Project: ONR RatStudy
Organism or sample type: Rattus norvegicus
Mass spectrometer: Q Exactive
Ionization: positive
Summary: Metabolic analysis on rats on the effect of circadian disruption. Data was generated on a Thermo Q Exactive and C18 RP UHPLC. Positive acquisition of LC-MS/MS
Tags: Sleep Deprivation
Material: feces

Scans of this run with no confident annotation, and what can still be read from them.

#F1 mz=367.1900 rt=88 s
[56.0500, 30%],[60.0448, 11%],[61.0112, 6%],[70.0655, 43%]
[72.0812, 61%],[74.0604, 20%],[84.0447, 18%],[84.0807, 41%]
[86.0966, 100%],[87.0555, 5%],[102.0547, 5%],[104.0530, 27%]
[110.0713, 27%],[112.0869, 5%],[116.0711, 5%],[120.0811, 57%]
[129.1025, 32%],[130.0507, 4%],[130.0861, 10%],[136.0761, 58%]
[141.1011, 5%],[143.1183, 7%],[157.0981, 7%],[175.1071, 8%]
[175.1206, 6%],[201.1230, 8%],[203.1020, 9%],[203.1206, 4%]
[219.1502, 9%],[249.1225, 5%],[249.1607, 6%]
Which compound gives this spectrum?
By mass alone: 143.1183 C7H15N2O+, 120.0811 C8H10N+, 116.0711 C5H10NO2+, 86.0966 C5H12N+, 84.0807 C5H10N+, 84.0447 C4H6NO+, 74.0604 C3H8NO+, 72.0812 C4H10N+, 70.0655 C4H8N+, 60.0448 C2H6NO+, 56.0500 C3H6N+. Often a marker: 120.0811 (phenylalanine immonium), 86.0966 (leucine or isoleucine immonium), 84.0807 (lysine or pipecolate immonium); isomers are possible. Candidate ion formulas, none certain: C15H31N2O6S+ (score 0.24, explains 95%).

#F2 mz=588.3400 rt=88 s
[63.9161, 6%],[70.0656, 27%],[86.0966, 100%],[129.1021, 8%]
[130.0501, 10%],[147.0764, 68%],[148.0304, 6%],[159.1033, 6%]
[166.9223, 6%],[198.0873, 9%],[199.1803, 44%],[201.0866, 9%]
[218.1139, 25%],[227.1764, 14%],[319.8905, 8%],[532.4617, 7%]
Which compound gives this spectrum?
By mass alone: 147.0764 C5H11N2O3+, 130.0501 C5H8NO3+, 86.0966 C5H12N+, 70.0656 C4H8N+. Often a marker: 86.0966 (leucine or isoleucine immonium), 70.0656 (proline immonium); isomers are possible.

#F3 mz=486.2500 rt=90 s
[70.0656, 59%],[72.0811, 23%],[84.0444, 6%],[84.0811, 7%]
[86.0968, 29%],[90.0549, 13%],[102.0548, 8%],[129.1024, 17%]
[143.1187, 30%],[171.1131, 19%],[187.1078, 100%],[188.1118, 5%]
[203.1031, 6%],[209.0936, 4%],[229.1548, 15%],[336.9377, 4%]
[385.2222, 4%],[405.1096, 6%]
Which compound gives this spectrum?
By mass alone: 143.1187 C7H15N2O+, 102.0548 C4H8NO2+, 90.0549 C3H8NO2+, 86.0968 C5H12N+, 84.0811 C5H10N+, 84.0444 C4H6NO+, 72.0811 C4H10N+, 70.0656 C4H8N+. Often a marker: 86.0968 (leucine or isoleucine immonium), 70.0656 (proline immonium); isomers are possible.

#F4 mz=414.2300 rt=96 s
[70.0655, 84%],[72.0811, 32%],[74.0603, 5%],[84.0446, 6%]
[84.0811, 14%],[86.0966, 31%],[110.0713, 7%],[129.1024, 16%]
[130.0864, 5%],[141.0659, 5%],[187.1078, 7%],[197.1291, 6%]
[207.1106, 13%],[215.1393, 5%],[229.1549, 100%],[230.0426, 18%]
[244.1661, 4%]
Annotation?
By mass alone: 86.0966 C5H12N+, 84.0811 C5H10N+, 84.0446 C4H6NO+, 72.0811 C4H10N+, 70.0655 C4H8N+. Often a marker: 86.0966 (leucine or isoleucine immonium), 70.0655 (proline immonium); isomers are possible.

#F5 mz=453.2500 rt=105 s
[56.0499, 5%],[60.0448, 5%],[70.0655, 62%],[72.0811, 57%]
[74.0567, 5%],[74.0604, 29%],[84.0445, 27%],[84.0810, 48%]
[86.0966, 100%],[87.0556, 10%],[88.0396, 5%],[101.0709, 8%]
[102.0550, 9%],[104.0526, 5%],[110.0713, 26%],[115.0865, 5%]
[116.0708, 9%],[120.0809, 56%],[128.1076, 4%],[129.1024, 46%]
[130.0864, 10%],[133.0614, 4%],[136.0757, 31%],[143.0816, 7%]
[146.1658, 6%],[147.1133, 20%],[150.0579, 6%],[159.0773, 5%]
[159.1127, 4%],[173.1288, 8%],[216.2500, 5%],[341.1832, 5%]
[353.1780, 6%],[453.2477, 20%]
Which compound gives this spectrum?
By mass alone: 146.1658 C7H20N3+, 120.0809 C8H10N+, 116.0708 C5H10NO2+, 102.0550 C4H8NO2+, 101.0709 C4H9N2O+, 88.0396 C3H6NO2+, 87.0556 C3H7N2O+, 86.0966 C5H12N+, 84.0810 C5H10N+, 84.0445 C4H6NO+, 74.0604 C3H8NO+, 72.0811 C4H10N+, 70.0655 C4H8N+, 60.0448 C2H6NO+. Often a marker: 120.0809 (phenylalanine immonium), 86.0966 (leucine or isoleucine immonium), 84.0810 (lysine or pipecolate immonium); isomers are possible. Candidate ion formulas, none certain: C25H33N4O4+ (score 0.22, explains 98%).

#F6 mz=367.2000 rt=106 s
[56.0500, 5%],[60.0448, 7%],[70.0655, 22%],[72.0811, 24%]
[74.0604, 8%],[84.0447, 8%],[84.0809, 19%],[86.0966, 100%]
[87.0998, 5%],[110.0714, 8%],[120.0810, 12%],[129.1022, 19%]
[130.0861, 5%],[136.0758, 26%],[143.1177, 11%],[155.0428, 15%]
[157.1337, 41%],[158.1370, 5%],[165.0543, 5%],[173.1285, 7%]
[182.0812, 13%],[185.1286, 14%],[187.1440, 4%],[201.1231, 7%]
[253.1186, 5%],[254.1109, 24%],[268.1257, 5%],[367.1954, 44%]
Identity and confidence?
By mass alone: 120.0810 C8H10N+, 86.0966 C5H12N+, 84.0809 C5H10N+, 84.0447 C4H6NO+, 74.0604 C3H8NO+, 72.0811 C4H10N+, 70.0655 C4H8N+, 60.0448 C2H6NO+. Often a marker: 86.0966 (leucine or isoleucine immonium), 84.0809 (lysine or pipecolate immonium), 70.0655 (proline immonium); isomers are possible. Candidate ion formulas, none certain: C22H27N2O3+ (score 0.11, explains 89%). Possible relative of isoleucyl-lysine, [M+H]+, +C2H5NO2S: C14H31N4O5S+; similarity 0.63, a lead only.

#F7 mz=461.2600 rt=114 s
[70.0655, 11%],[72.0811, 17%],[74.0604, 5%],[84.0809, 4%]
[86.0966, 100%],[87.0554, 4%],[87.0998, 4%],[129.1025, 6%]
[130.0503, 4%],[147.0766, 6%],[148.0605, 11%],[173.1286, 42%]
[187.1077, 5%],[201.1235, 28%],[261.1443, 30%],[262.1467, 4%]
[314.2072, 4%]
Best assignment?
Likely formula C20H36N4O8 ([M+H]+, ion C20H37N4O8+). Estimated probability 0.90.
Assigned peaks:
70.0655 C4H8N+
72.0811 C4H10N+
74.0604 C3H8NO+
84.0809 C5H10N+
86.0966 C5H12N+
87.0554 C3H7N2O+
129.1025 C6H13N2O+
130.0503 C5H8NO3+
147.0766 C5H11N2O3+
148.0605 C5H10NO4+
173.1286 C8H17N2O2+
187.1077 C8H15N2O3+
201.1235 C9H17N2O3+
261.1443 C11H21N2O5+
314.2072 C15H28N3O4+

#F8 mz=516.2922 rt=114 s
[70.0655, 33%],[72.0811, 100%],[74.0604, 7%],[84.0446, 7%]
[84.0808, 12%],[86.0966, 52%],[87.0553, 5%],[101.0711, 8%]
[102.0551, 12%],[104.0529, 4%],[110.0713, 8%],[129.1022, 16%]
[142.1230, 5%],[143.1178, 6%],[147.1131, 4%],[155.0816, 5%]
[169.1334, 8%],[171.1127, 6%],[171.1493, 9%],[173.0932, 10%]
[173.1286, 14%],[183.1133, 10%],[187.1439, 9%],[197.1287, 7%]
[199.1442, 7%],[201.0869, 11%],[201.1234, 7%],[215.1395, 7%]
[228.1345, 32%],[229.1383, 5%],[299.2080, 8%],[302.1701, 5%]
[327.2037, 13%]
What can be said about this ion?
By mass alone: 102.0551 C4H8NO2+, 101.0711 C4H9N2O+, 86.0966 C5H12N+, 84.0808 C5H10N+, 84.0446 C4H6NO+, 74.0604 C3H8NO+, 72.0811 C4H10N+, 70.0655 C4H8N+. Often a marker: 86.0966 (leucine or isoleucine immonium), 70.0655 (proline immonium); isomers are possible. Candidate ion formulas, none certain: C24H42N3O9+ (score 0.08, explains 100%).

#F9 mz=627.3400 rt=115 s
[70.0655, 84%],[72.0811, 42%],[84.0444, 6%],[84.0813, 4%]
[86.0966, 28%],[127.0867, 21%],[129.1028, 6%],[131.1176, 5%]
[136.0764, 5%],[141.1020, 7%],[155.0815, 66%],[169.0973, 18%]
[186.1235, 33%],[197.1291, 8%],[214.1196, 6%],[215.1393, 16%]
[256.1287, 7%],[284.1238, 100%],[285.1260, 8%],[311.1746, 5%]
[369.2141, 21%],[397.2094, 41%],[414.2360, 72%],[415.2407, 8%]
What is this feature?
By mass alone: 136.0764 C8H10NO+, 129.1028 C6H13N2O+, 86.0966 C5H12N+, 84.0444 C4H6NO+, 72.0811 C4H10N+, 70.0655 C4H8N+. Often a marker: 86.0966 (leucine or isoleucine immonium), 70.0655 (proline immonium); isomers are possible.

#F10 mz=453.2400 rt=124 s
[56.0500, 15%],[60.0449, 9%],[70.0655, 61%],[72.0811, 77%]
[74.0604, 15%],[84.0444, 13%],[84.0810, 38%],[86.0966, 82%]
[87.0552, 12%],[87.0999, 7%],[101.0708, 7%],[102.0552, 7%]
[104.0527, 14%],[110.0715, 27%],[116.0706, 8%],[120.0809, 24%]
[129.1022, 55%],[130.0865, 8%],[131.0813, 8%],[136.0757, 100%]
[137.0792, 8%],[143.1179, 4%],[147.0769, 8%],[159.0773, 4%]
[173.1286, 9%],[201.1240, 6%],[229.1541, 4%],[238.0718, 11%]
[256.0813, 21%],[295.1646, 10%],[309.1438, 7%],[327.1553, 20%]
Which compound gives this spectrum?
By mass alone: 131.0813 C5H11N2O2+, 120.0809 C8H10N+, 116.0706 C5H10NO2+, 102.0552 C4H8NO2+, 101.0708 C4H9N2O+, 87.0552 C3H7N2O+, 86.0966 C5H12N+, 84.0810 C5H10N+, 84.0444 C4H6NO+, 74.0604 C3H8NO+, 72.0811 C4H10N+, 70.0655 C4H8N+, 60.0449 C2H6NO+, 56.0500 C3H6N+. Often a marker: 120.0809 (phenylalanine immonium), 86.0966 (leucine or isoleucine immonium), 84.0810 (lysine or pipecolate immonium); isomers are possible.

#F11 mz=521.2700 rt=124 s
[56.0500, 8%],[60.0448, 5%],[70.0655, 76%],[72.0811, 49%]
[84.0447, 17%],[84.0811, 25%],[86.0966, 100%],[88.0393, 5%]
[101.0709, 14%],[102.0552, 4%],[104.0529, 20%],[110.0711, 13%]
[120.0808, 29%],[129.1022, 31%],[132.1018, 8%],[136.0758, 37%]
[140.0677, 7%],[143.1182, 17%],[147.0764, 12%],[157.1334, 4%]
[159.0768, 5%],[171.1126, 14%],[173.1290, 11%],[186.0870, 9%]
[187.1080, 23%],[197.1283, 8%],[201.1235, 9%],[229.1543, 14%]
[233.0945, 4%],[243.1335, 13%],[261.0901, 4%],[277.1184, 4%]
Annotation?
By mass alone: 147.0764 C5H11N2O3+, 120.0808 C8H10N+, 101.0709 C4H9N2O+, 86.0966 C5H12N+, 84.0811 C5H10N+, 84.0447 C4H6NO+, 72.0811 C4H10N+, 70.0655 C4H8N+, 56.0500 C3H6N+. Often a marker: 120.0808 (phenylalanine immonium), 86.0966 (leucine or isoleucine immonium), 84.0811 (lysine or pipecolate immonium); isomers are possible.

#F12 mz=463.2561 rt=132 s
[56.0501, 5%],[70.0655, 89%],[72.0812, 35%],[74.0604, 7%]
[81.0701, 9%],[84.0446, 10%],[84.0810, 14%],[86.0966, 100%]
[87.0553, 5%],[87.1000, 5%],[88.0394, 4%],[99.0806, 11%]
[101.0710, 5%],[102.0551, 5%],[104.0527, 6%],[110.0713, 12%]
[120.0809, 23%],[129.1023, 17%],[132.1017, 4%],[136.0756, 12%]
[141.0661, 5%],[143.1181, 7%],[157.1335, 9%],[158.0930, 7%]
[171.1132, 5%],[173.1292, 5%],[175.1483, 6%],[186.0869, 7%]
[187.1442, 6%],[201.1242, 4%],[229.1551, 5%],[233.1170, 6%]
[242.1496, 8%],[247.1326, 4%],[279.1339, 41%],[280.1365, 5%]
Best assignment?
Ion formula probably C21H36N4NaO6+. This ion alone may not settle the call. Estimated probability 0.60.
Assigned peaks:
56.0501 C3H6N+
70.0655 C4H8N+
72.0812 C4H10N+
74.0604 C3H8NO+
81.0701 C6H9+
84.0446 C4H6NO+
84.0810 C5H10N+
86.0966 C5H12N+
87.0553 C3H7N2O+
88.0394 C3H6NO2+
99.0806 C6H11O+
101.0710 C4H9N2O+
102.0551 C4H8NO2+
110.0713 C5H8N3+
120.0809 C8H10N+
129.1023 C6H13N2O+
132.1017 C6H14NO2+
136.0756 C8H10NO+
141.0661 C6H9N2O2+
143.1181 C7H15N2O+
157.1335 C8H17N2O+
158.0930 C6H12N3O2+
171.1132 C8H15N2O2+
175.1483 C13H19+
186.0869 C7H12N3O3+
187.1442 C9H19N2O2+
233.1170 C14H17O3+
242.1496 C11H20N3O3+
247.1326 C15H19O3+
279.1339 C14H19N2O4+

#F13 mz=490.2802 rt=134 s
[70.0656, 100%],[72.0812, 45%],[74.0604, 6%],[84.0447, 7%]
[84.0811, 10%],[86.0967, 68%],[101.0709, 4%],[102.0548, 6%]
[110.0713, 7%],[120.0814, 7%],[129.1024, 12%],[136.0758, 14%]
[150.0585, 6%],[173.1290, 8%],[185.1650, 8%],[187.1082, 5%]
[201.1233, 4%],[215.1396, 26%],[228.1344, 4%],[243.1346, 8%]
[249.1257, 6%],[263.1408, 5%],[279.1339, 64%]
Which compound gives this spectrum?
By mass alone: 120.0814 C8H10N+, 102.0548 C4H8NO2+, 86.0967 C5H12N+, 84.0811 C5H10N+, 84.0447 C4H6NO+, 74.0604 C3H8NO+, 72.0812 C4H10N+, 70.0656 C4H8N+. Often a marker: 86.0967 (leucine or isoleucine immonium), 70.0656 (proline immonium); isomers are possible.

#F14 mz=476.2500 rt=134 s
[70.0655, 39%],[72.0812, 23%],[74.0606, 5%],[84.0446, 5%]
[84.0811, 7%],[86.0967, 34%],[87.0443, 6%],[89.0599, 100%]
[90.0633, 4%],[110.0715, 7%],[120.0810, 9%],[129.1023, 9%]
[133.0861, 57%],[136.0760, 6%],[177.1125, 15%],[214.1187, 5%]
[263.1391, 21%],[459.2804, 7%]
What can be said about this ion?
By mass alone: 120.0810 C8H10N+, 89.0599 C4H9O2+, 87.0443 C4H7O2+, 86.0967 C5H12N+, 84.0811 C5H10N+, 74.0606 C3H8NO+, 72.0812 C4H10N+, 70.0655 C4H8N+. Often a marker: 89.0599 (polyethylene glycol unit), 86.0967 (leucine or isoleucine immonium), 70.0655 (proline immonium); isomers are possible.

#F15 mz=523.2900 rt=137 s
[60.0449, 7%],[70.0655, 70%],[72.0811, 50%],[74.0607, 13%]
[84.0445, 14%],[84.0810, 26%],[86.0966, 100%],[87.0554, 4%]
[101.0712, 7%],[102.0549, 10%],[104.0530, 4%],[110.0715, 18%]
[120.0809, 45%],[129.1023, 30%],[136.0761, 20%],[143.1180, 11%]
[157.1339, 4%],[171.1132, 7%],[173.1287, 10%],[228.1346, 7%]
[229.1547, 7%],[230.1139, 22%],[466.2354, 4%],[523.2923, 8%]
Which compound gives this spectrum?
By mass alone: 120.0809 C8H10N+, 102.0549 C4H8NO2+, 101.0712 C4H9N2O+, 86.0966 C5H12N+, 84.0810 C5H10N+, 84.0445 C4H6NO+, 74.0607 C3H8NO+, 72.0811 C4H10N+, 70.0655 C4H8N+, 60.0449 C2H6NO+. Often a marker: 120.0809 (phenylalanine immonium), 86.0966 (leucine or isoleucine immonium), 84.0810 (lysine or pipecolate immonium); isomers are possible.

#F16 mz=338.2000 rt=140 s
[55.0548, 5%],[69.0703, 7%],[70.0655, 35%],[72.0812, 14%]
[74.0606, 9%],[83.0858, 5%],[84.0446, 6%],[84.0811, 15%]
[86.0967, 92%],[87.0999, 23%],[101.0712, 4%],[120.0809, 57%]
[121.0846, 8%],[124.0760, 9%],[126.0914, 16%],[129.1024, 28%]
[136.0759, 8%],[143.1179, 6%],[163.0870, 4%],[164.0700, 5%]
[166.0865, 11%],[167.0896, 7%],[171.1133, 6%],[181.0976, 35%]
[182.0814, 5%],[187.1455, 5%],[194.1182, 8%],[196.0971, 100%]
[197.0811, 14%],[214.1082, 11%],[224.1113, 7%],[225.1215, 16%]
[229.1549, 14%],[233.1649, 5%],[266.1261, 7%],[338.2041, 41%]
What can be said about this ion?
Likely metal adduct ion. Estimated probability 0.53.
